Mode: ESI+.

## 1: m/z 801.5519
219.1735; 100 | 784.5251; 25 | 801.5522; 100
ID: Tentatively Irganox 3114, CC(C)(C)c1cc(Cn2c(=O)n(Cc3cc(C(C)(C)C)c(O)c(C(C)(C)C)c3)c(=O)n(Cc3cc(C(C)(C)C)c(O)c(C(C)(C)C)c3)c2=O)cc(C(C)(C)C)c1O (C48H69N3O6, [M+NH4]+). Class: Benzene and substituted derivatives. Observed at 331 s.
Ranked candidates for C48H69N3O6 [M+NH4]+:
Irganox 3114, CC(C)(C)c1cc(Cn2c(=O)n(Cc3cc(C(C)(C)C)c(O)c(C(C)(C)C)c3)c(=O)n(Cc3cc(C(C)(C)C)c(O)c(C(C)(C)C)c3)c2=O)cc(C(C)(C)C)c1O: 66%
other: 34%
Annotated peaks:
801.5522 C48H73N4O6+ precursor
784.5251 C48H70N3O6+ loss of NH3
219.1735 C15H23O+

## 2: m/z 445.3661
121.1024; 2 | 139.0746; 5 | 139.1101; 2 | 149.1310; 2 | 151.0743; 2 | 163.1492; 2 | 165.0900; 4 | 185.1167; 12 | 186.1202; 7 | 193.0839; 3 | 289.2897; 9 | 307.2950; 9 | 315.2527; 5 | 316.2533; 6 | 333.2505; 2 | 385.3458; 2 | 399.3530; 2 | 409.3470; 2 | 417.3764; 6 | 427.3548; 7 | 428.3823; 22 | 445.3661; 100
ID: Best ion formula, uncertain: C29H49O3+. The call may need more than this one scan. Observed at 331 s.

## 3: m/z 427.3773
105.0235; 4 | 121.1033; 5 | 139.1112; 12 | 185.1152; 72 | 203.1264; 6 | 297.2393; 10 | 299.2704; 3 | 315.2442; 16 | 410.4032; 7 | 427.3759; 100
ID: Ion formula C26H51O4+; adduct and structure open. A better scan would help confirm this. Observed at 334 s.

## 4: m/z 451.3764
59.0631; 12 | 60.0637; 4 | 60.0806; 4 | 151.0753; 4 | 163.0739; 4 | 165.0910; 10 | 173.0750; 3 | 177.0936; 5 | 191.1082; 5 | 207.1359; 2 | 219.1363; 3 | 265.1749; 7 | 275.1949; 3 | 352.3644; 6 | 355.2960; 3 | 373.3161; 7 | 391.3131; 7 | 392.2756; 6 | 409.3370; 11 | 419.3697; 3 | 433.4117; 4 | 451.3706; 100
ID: Low-mass fragments fit 60.0806 C3H10N+. Observed at 334 s.

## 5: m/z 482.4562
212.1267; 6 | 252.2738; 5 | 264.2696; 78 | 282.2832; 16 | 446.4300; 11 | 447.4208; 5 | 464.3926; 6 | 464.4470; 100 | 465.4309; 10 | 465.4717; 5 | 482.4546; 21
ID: Ion formula C30H60NO3+; adduct and structure open. A better scan would help confirm this. Observed at 334 s.

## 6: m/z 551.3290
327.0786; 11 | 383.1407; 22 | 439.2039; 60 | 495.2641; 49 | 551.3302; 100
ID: C34H48O4P+; most likely C34H47O4P as [M+H]+. No structure assigned. Class: Organic phosphoric acids and derivatives. Observed at 339 s.
Ranked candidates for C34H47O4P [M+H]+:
bis(2,4-ditert-butylphenyl) phenyl phosphate, CC(C)(C)c1ccc(OP(=O)(Oc2ccccc2)Oc2ccc(C(C)(C)C)cc2C(C)(C)C)c(C(C)(C)C)c1: 54%
other: 46%
Annotated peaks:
551.3302 C34H48O4P+ precursor
495.2641 C30H40O4P+ loss of C4H8
439.2039 C26H32O4P+ loss of C8H16
383.1407 C22H24O4P+ loss of C12H24
327.0786 C18H16O4P+

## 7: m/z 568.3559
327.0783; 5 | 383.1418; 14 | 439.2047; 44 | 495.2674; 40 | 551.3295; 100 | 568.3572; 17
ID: Best ion formula, uncertain: C34H51NO4P+. Another ion of the same compound would help confirm this. Observed at 339 s.
Annotated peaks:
568.3572 C34H51NO4P+ precursor
551.3295 C34H48O4P+ loss of NH3
327.0783 C18H16O4P+

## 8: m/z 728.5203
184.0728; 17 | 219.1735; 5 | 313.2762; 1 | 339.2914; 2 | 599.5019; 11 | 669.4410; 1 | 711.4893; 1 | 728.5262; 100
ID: Tentative formulas, best first: C38H76NNaO8P+ (92% of fragment height). Top candidate: [M+Na]+ of C38H76NO8P. Under C38H76NNaO8P+: peaks explained: 711.4893 C38H73NaO8P+, 669.4410 C35H67NaO8P+, 219.1735 C15H23O+. Observed at 340 s.

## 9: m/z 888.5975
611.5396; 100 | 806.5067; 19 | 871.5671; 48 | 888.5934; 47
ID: C47H87NO12P+; most likely C47H83O12P as [M+NH4]+. No structure assigned. Class: Glycerophospholipids. Observed at 341 s.
Annotated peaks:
888.5934 C47H87NO12P+ precursor
871.5671 C47H84O12P+ loss of NH3
806.5067 C45H75O10P+•
611.5396 C41H71O3+

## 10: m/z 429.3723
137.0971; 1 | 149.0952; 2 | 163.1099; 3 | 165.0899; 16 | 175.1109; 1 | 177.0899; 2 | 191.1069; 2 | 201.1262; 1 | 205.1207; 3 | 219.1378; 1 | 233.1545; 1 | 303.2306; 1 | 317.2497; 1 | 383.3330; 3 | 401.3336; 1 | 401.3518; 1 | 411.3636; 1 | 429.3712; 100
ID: Ion formula C29H49O2+; adduct and structure open. A better scan would help confirm this. Observed at 347 s.
Annotated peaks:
429.3712 C29H49O2+ precursor
303.2306 C20H31O2+ loss of C9H18
219.1378 C14H19O2+
205.1207 C13H17O2+
201.1262 C14H17O+
191.1069 C12H15O2+
177.0899 C11H13O2+
175.1109 C12H15O+
165.0899 C10H13O2+
149.0952 C10H13O+

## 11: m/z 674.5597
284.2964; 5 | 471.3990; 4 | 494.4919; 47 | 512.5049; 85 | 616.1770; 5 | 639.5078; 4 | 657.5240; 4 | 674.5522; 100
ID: Tentatively the lipid HexCer 32:0;O2 (C38H75NO8, [M+H]+). Observed at 348 s.
Annotated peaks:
674.5522 C38H76NO8+ precursor
657.5240 C38H73O8+ loss of NH3
512.5049 C32H66NO3+ loss of C6H10O5
494.4919 C32H64NO2+ loss of C6H12O6

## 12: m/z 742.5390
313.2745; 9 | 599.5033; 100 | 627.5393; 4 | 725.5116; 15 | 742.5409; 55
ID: Precursor loses NH3 to 725.5116. Tentative formulas, best first: C41H77NO8P+ (96% of fragment height). Under C41H77NO8P+: assigned ions: 725.5116 C41H74O8P+, 599.5033 C39H67O4+. Observed at 350 s.

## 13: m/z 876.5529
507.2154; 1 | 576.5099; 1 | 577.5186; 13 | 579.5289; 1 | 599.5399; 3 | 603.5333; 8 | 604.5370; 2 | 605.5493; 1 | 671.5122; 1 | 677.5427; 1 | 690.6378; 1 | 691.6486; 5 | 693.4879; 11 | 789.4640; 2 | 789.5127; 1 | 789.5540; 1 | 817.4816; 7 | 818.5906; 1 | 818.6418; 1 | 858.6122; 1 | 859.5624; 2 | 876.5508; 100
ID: C50H80NNaO8P+; most likely C50H80NO8P as [M+Na]+. No structure assigned. A better scan would help confirm this. Observed at 351 s.
Annotated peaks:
876.5508 C50H80NNaO8P+ precursor
789.4640 C45H69NNaO7P+•
693.4879 C47H65O4+ loss of C3H15NNaO4P
599.5399 C40H71O3+
579.5289 C35H72NaO4+
577.5186 C37H69O4+
507.2154 C26H36O8P+

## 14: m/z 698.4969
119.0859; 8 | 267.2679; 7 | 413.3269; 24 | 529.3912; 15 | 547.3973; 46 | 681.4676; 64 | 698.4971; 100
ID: Best ion formula, uncertain: C42H68NO7+. Observed at 355 s.
Annotated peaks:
698.4971 C42H68NO7+ precursor
681.4676 C42H65O7+ loss of NH3
547.3973 C33H55O6+ loss of C9H13NO
267.2679 C18H35O+
119.0859 C9H11+

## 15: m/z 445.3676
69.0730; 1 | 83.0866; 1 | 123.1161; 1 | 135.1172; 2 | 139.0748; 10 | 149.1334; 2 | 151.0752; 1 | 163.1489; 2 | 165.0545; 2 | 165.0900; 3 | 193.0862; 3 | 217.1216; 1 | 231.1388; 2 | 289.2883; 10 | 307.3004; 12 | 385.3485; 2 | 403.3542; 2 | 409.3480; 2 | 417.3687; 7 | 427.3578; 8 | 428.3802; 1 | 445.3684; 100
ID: Ion formula C29H49O3+; adduct and structure open. Observed at 356 s.
Annotated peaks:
445.3684 C29H49O3+ precursor
427.3578 C29H47O2+ loss of H2O
403.3542 C27H47O2+ loss of C2H2O
289.2883 C21H37+ loss of C8H12O3
217.1216 C14H17O2+
193.0862 C11H13O3+
165.0900 C10H13O2+
165.0545 C9H9O3+
151.0752 C9H11O2+
139.0748 C8H11O2+
135.1172 C10H15+
123.1161 C9H15+

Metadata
Organism or sample type: Mus musculus
This injection: strain: C57BL/6; treatment: high-fat diet; material: sciatic nerve; time: 24 weeks of age
Study: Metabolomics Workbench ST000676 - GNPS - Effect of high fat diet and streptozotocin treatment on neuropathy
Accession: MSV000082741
